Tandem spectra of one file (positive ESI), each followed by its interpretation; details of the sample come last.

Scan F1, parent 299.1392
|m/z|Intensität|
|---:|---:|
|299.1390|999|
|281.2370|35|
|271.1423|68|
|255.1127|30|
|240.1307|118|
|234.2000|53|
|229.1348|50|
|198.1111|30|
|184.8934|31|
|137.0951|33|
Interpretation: No confident match or formula. RT = 5.8 min

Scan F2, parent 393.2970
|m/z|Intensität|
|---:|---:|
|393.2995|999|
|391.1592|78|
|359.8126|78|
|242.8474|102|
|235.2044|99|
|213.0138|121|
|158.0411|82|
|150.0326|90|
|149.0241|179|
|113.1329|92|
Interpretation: Best ion formula, uncertain: C22H42NaO4+. A better scan would help confirm this. RT = 5.9 min

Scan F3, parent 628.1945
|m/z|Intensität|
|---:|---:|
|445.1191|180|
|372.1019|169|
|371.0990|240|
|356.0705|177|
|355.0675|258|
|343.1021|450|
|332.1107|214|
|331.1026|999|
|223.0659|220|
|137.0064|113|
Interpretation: Reads as siloxane background ion. A better scan would help confirm this. Confidence 0.93. RT = 5.8 min

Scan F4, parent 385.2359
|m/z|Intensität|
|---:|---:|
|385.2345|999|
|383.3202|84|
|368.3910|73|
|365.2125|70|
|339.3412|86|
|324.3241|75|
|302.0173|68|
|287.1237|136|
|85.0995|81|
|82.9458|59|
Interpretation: Composition C22H34NaO4+; not identified further. Another ion of the same compound would help confirm this. RT = 5.6 min

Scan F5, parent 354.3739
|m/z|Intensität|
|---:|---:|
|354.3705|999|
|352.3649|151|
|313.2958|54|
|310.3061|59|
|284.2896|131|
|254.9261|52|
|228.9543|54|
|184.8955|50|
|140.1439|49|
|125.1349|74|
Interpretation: Best ion formula, uncertain: C23H48NO+. A better scan would help confirm this. RT = 6.1 min

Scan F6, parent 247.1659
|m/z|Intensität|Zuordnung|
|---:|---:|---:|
|247.1655|100|C12H19N6+ (precursor)|
|206.1526|91||
|189.1091|49||
|165.1148|82|C8H13N4+|
|164.9612|54||
|162.9057|71||
|148.0855|56||
|125.0887|176||
|124.0878|999|C6H10N3+|
|107.9678|54||
Interpretation: Best ion formula, uncertain: C12H19N6+. A better scan would help confirm this. Confidence 0.90. RT = 6.1 min

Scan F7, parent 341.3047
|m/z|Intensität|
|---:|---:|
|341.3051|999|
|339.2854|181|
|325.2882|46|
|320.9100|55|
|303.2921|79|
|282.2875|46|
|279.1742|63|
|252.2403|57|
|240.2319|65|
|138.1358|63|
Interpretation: Best ion formula, uncertain: C21H41O3+. A better scan would help confirm this. RT = 5.6 min

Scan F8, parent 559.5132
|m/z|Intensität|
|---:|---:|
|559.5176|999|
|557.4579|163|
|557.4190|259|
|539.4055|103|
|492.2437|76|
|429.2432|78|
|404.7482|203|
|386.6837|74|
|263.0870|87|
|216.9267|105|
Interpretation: Best ion formula, uncertain: C34H68N2NaO2+. Another ion of the same compound would help confirm this. RT = 6.0 min

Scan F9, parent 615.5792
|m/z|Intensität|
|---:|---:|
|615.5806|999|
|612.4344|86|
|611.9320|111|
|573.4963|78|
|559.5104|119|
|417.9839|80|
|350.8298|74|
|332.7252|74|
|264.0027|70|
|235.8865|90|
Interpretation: Best ion formula, uncertain: C38H76N2NaO2+. Another ion of the same compound would help confirm this. RT = 6.2 min

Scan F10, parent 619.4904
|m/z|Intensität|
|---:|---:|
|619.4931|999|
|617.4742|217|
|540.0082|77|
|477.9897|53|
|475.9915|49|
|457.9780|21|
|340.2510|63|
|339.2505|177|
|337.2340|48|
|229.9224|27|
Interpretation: Best ion formula, uncertain: C38H67O6+. A better scan would help confirm this. RT = 5.9 min

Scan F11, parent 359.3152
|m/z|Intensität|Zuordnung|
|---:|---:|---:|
|342.3016|115||
|341.3057|999|C21H41O3+|
|303.2868|139||
|268.2752|105||
|267.2702|622|C18H35O+|
|137.1318|127|C10H17+|
|123.1153|225||
|111.1164|128|C8H15+|
|109.1022|258|C8H13+|
|97.1021|156|C7H13+|
Interpretation: Likely the lipid MG 18:0 (C21H42O4, [M+H]+). Confidence 0.71. RT = 5.6 min

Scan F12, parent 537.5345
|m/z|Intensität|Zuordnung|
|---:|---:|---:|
|537.5363|763|C34H69N2O2+ (precursor)|
|300.3087|96||
|299.3049|531|C18H39N2O+|
|283.2821|231||
|282.2784|999|C18H36NO+|
|281.2957|342|C18H37N2+|
Interpretation: [M+H]+ of C34H68N2O2; a weak lead is N-[2-(hexadecanoylamino)ethyl]hexadecanamide, CCCCCCCCCCCCCCCC(=O)NCCNC(=O)CCCCCCCCCCCCCCC or something close to it. Class: Fatty Acyls. Confidence 0.68. RT = 6.1 min.
Possible structures for C34H68N2O2 [M+H]+ (probability): N-[2-(hexadecanoylamino)ethyl]hexadecanamide, CCCCCCCCCCCCCCCC(=O)NCCNC(=O)CCCCCCCCCCCCCCC (0.68); other (0.32)

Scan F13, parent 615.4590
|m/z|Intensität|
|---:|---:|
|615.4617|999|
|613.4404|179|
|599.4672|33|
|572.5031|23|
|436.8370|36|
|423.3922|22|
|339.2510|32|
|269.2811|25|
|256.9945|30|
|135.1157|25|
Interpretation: Best ion formula, uncertain: C38H63O6+. A better scan would help confirm this. RT = 5.6 min

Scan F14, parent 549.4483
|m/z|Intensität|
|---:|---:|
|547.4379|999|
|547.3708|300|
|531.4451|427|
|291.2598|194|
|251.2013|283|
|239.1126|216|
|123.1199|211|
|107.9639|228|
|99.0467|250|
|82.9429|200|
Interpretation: Unknown. RT = 5.8 min

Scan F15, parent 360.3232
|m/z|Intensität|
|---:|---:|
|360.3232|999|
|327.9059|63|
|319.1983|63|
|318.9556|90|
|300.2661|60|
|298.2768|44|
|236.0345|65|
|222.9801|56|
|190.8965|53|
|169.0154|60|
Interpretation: Composition C22H43NNaO+; not identified further. Another ion of the same compound would help confirm this. RT = 5.9 min

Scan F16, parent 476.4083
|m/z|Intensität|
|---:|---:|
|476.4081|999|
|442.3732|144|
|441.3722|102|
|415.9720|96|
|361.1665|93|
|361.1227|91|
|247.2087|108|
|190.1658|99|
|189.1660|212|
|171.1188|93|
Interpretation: Best ion formula, uncertain: C28H55NNaO3+. Another ion of the same compound would help confirm this. RT = 5.9 min

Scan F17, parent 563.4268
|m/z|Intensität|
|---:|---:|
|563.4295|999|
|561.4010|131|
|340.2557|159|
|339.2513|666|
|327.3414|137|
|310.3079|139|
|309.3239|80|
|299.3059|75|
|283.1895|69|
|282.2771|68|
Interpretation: Best ion formula, uncertain: C32H60NaO6+. A better scan would help confirm this. RT = 5.5 min

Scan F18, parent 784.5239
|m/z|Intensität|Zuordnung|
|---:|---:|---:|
|784.5246|142|C48H70N3O6+ (precursor)|
|782.1879|174||
|748.9874|109||
|620.5043|128||
|559.5228|136||
|402.7333|112||
|225.0184|120||
|220.1778|378||
|219.1741|999|C15H23O+|
|204.1525|133||
Interpretation: Likely formula C48H69N3O6 ([M+H]+, ion C48H70N3O6+). Confidence 0.75. RT = 6.2 min.
Possible structures for C48H69N3O6 [M+H]+ (probability): Irganox 3114, CC(C)(C)c1cc(Cn2c(=O)n(Cc3cc(C(C)(C)C)c(O)c(C(C)(C)C)c3)c(=O)n(Cc3cc(C(C)(C)C)c(O)c(C(C)(C)C)c3)c2=O)cc(C(C)(C)C)c1O (0.30); CC(C)(C)c1cc(Cn2c(=O)n(Cc3cc(C(C)(C)C)c(O)c(C(C)(C)C)c3)c(=O)n(Cc3ccc(C(C)(C)C)c(O)c3C(C)(C)C)c2=O)cc(C(C)(C)C)c1O (0.09); CCC(C)c1cc(Cn2c(=O)n(Cc3cc(C(C)CC)c(O)c(C(C)(C)C)c3)c(=O)n(Cc3cc(C(C)CC)c(O)c(C(C)(C)C)c3)c2=O)cc(C(C)(C)C)c1O (0.03); other (0.58)

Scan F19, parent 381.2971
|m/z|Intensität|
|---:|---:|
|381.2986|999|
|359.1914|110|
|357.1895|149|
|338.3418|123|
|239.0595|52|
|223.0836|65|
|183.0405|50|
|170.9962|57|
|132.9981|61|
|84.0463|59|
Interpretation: Composition C21H42NaO4+; not identified further. Another ion of the same compound would help confirm this. RT = 5.5 min

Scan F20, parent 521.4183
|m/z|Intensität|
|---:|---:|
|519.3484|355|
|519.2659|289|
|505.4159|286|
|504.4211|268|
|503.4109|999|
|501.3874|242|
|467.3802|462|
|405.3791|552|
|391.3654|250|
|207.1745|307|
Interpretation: Best ion formula, uncertain: C32H57O5+. A better scan would help confirm this. Some main peaks are unassigned, so the spectrum may be mixed. RT = 5.6 min

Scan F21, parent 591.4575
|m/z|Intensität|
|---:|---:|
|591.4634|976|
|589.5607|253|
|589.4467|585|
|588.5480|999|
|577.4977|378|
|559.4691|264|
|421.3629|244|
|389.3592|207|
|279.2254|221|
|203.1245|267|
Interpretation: Best ion formula, uncertain: C36H63O6+. A better scan would help confirm this. Some main peaks are unassigned, so the spectrum may be mixed. RT = 5.7 min

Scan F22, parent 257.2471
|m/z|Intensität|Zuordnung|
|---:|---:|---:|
|257.2492|999|C16H33O2+ (precursor)|
|141.0239|74||
|139.1156|104||
|125.1334|109|C9H17+|
|125.0974|87|C8H13O+|
|103.0768|87|C5H11O2+|
|89.0613|101||
|85.1009|188|C6H13+|
|83.0890|82||
|83.0507|99|C5H7O+|
Interpretation: Likely formula C16H32O2 ([M+H]+, ion C16H33O2+). Class: Fatty Acyls. Confidence 0.85. RT = 5.5 min.
Possible structures for C16H32O2 [M+H]+ (probability): Methyl pentadecanoate, CCCCCCCCCCCCCCC(=O)OC (0.17); Tetradecyl acetate, CCCCCCCCCCCCCCOC(C)=O (0.06); Palmitic acid, CCCCCCCCCCCCCCCC(=O)O (0.04); 9,13-dimethyltetradecanoic acid, CC(C)CCCC(C)CCCCCCCC(=O)O (0.03); other (0.70)

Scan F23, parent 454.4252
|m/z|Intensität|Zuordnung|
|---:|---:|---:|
|454.4213|149||
|437.4240|191||
|436.4159|999|C28H54NO2+|
|413.2689|175||
|270.3167|354|C18H40N+|
|268.2955|76||
|184.1346|235|C10H18NO2+|
|184.0940|78||
|167.1225|94||
|166.1217|75|C10H16NO+|
Interpretation: [M+H]+ of C28H55NO3; a weak lead is 10-(octadecylamino)-10-oxodecanoic acid, CCCCCCCCCCCCCCCCCCNC(=O)CCCCCCCCC(=O)O or something close to it. Class: Fatty Acyls. Confidence 0.62. RT = 5.9 min.
Possible structures for C28H55NO3 [M+H]+ (probability): 10-(octadecylamino)-10-oxodecanoic acid, CCCCCCCCCCCCCCCCCCNC(=O)CCCCCCCCC(=O)O (0.62); other (0.38)

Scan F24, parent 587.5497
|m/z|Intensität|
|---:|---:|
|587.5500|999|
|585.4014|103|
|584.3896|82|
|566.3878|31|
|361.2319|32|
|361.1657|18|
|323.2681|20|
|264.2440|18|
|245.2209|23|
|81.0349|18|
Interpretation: Composition C36H72N2NaO2+; not identified further. Another ion of the same compound would help confirm this. RT = 5.5 min

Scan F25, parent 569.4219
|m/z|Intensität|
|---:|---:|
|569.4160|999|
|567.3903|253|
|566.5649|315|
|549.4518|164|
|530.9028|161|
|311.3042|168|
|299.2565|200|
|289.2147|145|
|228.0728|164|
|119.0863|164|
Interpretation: By mass alone: 119.0863 C9H11+. RT = 5.7 min

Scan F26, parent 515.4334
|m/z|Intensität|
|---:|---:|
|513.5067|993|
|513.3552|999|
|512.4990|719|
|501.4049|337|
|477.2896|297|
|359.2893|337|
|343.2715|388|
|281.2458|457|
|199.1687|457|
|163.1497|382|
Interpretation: Best ion formula, uncertain: C30H59O6+. A better scan would help confirm this. Some main peaks are unassigned, so the spectrum may be mixed. RT = 5.5 min

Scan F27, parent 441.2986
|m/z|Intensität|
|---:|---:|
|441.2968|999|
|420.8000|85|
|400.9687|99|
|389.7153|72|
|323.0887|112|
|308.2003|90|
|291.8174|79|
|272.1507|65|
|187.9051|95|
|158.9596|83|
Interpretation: Best ion formula, uncertain: C26H42NaO4+. Another ion of the same compound would help confirm this. RT = 6.1 min

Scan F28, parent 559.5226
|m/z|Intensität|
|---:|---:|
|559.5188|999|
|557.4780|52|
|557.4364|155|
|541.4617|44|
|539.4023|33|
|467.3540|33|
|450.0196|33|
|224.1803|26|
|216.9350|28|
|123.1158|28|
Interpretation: Best ion formula, uncertain: C34H68N2NaO2+. Another ion of the same compound would help confirm this. RT = 6.0 min

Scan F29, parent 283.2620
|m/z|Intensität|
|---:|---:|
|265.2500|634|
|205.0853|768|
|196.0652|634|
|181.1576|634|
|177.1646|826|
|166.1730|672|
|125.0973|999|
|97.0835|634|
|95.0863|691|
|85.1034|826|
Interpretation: Best ion formula, uncertain: C18H35O2+. RT = 5.5 min

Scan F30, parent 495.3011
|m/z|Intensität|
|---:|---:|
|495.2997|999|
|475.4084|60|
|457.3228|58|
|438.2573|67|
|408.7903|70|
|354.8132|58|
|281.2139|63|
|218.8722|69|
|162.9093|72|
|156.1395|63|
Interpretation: Composition C29H45NaO3P+; not identified further. Another ion of the same compound would help confirm this. RT = 5.9 min

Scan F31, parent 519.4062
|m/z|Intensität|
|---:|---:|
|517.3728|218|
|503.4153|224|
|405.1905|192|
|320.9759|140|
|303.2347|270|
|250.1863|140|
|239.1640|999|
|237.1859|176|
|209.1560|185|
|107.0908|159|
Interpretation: Best ion formula, uncertain: C32H55O5+. A better scan would help confirm this. RT = 5.8 min

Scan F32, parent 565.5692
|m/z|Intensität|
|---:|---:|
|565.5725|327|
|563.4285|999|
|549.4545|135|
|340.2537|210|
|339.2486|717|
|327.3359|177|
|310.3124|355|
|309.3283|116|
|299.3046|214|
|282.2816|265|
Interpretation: Composition C36H73N2O2+; not identified further. Some main peaks are unassigned, so the spectrum may be mixed. RT = 5.6 min

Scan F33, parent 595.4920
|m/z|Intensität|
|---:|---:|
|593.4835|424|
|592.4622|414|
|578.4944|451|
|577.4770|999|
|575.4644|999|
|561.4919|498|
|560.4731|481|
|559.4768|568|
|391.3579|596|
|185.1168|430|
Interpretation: Best ion formula, uncertain: C36H67O6+. RT = 5.7 min

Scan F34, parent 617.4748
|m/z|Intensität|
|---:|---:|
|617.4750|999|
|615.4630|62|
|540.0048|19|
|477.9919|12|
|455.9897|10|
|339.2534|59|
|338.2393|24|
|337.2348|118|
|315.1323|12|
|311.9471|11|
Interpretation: Likely formula C36H66O6 ([M+Na]+, ion C36H66NaO6+). Confidence 0.81. RT = 5.8 min

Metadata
Organism: Homo sapiens
MS platform: maXis
Title: DrugMetabolism
Keywords: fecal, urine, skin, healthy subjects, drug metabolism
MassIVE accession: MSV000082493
